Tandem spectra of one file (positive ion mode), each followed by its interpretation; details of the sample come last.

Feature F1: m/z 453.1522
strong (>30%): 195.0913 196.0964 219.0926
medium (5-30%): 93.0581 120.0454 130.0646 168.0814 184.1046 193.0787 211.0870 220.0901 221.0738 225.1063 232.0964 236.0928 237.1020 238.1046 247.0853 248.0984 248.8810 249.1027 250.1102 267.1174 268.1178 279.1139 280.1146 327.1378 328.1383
Ion formula probably C24H25N2O5S+. This scan alone may not settle the call. RT = 4.8 min.
Peaks: 120.0454 C7H6NO+ | 130.0646 C9H8N+ | 168.0814 C12H10N+ | 193.0787 C10H13N2S+ | 195.0913 C13H11N2+ | 221.0738 C11H13N2OS+ | 225.1063 C11H17N2OS+ | 232.0964 C13H14NO3+ | 237.1020 C15H13N2O+ | 238.1046 C12H16NO4+ | 247.0853 C16H11N2O+ | 328.1383 C19H22NO2S+
Structure candidates for C24H24N2O5S [M+H]+, most likely first: CCCC(=O)N(c1ccccc1C=Cc1cc[n+]([O-])cc1)S(=O)(=O)c1ccc(OC)cc1 (0.30) | other (0.70)

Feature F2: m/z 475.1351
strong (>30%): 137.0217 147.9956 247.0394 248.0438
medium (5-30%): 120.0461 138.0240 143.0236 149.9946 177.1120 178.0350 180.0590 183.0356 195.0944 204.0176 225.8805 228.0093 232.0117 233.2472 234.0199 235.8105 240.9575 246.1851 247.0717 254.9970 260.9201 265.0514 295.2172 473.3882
Ion formula probably C24H24N2NaO5S+. This ion alone may not settle the call. RT = 4.9 min.
Peaks: 120.0461 C4H10NOS+ | 183.0356 C5H8N2NaO4+

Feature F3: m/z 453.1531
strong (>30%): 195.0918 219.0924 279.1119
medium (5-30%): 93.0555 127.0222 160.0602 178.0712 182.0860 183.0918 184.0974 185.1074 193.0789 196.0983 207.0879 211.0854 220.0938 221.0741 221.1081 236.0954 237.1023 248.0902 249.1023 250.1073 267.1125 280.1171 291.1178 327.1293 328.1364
Ion formula probably C24H25N2O5S+. This scan alone may not settle the call. RT = 4.9 min.
Peaks: 93.0555 C3H9O3+ | 127.0222 C6H7OS+ | 160.0602 C6H10NO4+ | 178.0712 C6H12NO5+ | 183.0918 C12H11N2+ | 184.0974 C9H14NO3+ | 185.1074 C12H13N2+ | 193.0789 C10H13N2S+ | 195.0918 C13H11N2+ | 211.0854 C13H11N2O+ | 221.0741 C11H13N2OS+ | 248.0902 C13H14NO4+ | 279.1119 C17H15N2O2+ | 328.1364 C19H22NO2S+
Structure candidates for C24H24N2O5S [M+H]+, most likely first: CCCC(=O)N(c1ccccc1C=Cc1cc[n+]([O-])cc1)S(=O)(=O)c1ccc(OC)cc1 (0.30) | other (0.70)

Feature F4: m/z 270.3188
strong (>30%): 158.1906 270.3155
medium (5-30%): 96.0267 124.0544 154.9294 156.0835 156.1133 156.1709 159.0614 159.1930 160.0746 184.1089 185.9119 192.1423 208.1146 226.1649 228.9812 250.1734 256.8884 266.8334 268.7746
Ion formula probably C18H40N+. This scan alone may not settle the call. Much of the strong signal is not assigned to this ion. RT = 5.2 min

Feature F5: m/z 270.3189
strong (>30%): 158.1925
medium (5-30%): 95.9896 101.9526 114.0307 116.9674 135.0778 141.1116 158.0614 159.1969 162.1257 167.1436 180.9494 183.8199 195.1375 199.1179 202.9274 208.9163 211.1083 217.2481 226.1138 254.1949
Ion formula probably C18H40N+. This scan alone may not settle the call. Much of the strong signal is not assigned to this ion. RT = 5.3 min

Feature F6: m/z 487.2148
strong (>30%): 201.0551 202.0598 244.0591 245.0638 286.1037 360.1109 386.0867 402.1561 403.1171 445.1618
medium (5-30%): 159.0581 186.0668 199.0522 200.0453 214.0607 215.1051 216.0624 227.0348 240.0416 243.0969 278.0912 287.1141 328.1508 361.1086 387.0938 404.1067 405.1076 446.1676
Tentatively CCCn1c(=O)c2nc(-c3ccc(OCC(=O)Nc4ccc(C#N)cc4)cc3)[nH]c2n(CCC)c1=O (C26H26N6O4, [M+H]+). RT = 5.3 min.
Peaks: 186.0668 C10H8N3O+ | 200.0453 C10H6N3O2+ | 201.0551 C12H9O3+ | 202.0598 C10H8N3O2+ | 214.0607 C11H8N3O2+ | 243.0969 C11H11N6O+ | 245.0638 C11H9N4O3+ | 278.0912 C16H12N3O2+ | 286.1037 C16H16NO4+ | 328.1508 C19H22NO4+ | 361.1086 C23H13N4O+ | 386.0867 C20H12N5O4+ | 402.1561 C22H20N5O3+ (C4H7NO lost) | 403.1171 C20H15N6O4+ (C6H12 lost) | 445.1618 C23H21N6O4+ (C3H6 lost)

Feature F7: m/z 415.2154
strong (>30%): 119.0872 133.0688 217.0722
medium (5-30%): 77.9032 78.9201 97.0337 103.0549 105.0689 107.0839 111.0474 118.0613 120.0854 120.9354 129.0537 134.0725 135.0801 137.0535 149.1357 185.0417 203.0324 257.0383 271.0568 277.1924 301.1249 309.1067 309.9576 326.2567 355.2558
Ion formula probably C24H31O6+. This scan alone may not settle the call. Much of the strong signal is not assigned to this ion. RT = 5.4 min

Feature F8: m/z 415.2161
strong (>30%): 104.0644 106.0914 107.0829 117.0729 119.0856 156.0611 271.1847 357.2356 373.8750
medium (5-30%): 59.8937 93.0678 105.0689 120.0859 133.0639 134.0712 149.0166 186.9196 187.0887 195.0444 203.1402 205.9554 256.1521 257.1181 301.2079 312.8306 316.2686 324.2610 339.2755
Ion formula probably C24H31O6+. This scan alone may not settle the call. Much of the strong signal is not assigned to this ion. RT = 5.4 min

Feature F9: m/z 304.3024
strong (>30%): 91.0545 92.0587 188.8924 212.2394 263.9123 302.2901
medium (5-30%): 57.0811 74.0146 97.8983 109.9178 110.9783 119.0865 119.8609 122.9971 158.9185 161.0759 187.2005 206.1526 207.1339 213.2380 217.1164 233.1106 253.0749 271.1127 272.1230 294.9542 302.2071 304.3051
[M]+ of C21H38N; a weak lead is Benzododecinium, CCCCCCCCCCCC[N+](C)(C)Cc1ccccc1 or something close to it. Much of the strong signal is not assigned to this ion. RT = 5.4 min

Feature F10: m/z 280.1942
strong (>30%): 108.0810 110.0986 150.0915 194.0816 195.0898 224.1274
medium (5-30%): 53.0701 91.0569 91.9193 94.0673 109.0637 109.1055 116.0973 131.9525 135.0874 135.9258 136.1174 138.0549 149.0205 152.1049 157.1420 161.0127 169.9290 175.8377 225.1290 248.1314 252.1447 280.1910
Ion formula probably C16H26NO3+. This scan alone may not settle the call. RT = 5.8 min

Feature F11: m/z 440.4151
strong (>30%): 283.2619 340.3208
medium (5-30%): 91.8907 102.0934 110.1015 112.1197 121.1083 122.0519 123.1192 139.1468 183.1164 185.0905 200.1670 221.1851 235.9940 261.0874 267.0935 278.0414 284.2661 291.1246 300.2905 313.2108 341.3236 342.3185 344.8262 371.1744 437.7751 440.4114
C27H54NO3+; most likely C27H53NO3 as [M+H]+. No structure assigned. This scan alone may not settle the call. RT = 6.0 min.
Peaks: 139.1468 C10H19+ | 283.2619 C18H35O2+ | 300.2905 C18H38NO2+ | 340.3208 C21H42NO2+ | 342.3185 C24H40N+ (C3H14O3 lost) | 440.4114 C27H54NO3+ (precursor)
Structure candidates for C27H53NO3 [M+H]+, most likely first: CCCCCCCCCCCCCCCC(=O)OCCN1C(C)(C)CC(O)CC1(C)C (in silico) (0.19) | other (0.81)

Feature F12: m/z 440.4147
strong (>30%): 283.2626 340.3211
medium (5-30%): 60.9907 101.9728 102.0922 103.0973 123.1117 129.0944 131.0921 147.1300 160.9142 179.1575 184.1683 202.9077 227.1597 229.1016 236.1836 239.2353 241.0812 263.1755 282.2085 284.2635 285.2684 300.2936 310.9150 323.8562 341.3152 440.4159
Ion formula C27H54NO3+; adduct and structure open. This scan alone may not settle the call. RT = 6.0 min

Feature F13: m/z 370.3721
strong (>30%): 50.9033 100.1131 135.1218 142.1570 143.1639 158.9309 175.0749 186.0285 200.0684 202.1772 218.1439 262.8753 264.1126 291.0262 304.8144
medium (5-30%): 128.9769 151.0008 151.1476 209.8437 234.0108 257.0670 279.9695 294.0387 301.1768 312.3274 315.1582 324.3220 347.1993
Ion formula probably C23H48NO2+. This scan alone may not settle the call. Much of the strong signal is not assigned to this ion. RT = 6.0 min

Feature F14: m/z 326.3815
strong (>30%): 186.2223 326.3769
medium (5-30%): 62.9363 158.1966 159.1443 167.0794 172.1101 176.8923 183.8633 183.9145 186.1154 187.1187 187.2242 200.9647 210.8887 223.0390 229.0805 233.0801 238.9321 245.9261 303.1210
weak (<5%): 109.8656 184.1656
Ion formula probably C22H48N+. This scan alone may not settle the call. Much of the strong signal is not assigned to this ion. RT = 6.1 min

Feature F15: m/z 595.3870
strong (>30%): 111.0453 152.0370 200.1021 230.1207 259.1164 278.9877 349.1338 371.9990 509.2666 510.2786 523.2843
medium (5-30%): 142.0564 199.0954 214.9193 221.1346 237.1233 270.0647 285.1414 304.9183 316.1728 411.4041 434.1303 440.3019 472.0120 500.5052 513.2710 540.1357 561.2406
Ion formula probably C33H55O9+. This scan alone may not settle the call. RT = 6.2 min

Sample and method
Instrument: maXis
Sample metadata: dose: 10 µM; extract: methanol; run type: standard
Dataset: NIH Pharmacologically Active Library
